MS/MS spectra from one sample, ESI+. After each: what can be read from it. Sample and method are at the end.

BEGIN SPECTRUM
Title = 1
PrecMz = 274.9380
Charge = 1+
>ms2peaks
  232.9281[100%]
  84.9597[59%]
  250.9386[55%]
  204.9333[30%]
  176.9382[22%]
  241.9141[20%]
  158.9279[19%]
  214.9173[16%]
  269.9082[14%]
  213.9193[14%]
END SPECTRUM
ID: Neutral losses: C2H2O to 232.9281, C2H4O2 to 214.9173. No formula scored well. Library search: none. Observed at 0.3 min.

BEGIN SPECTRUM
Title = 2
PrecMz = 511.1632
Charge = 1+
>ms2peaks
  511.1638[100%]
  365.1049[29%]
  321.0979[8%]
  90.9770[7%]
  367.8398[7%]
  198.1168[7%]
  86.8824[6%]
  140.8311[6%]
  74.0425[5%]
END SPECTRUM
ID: Tentative composition C18H32NaO15+. Observed at 0.3 min.

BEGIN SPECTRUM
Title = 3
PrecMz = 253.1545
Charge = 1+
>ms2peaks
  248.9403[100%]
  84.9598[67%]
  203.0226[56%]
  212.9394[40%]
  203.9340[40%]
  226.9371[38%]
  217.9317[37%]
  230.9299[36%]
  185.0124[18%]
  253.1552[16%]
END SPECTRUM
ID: No formula scored well. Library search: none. Observed at 0.3 min.

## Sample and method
MS platform: Q Exactive
Study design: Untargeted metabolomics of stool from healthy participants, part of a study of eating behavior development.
Run details: run type: blank; method: C18 RP-UHPLC, Q Exactive, positive mode
Project: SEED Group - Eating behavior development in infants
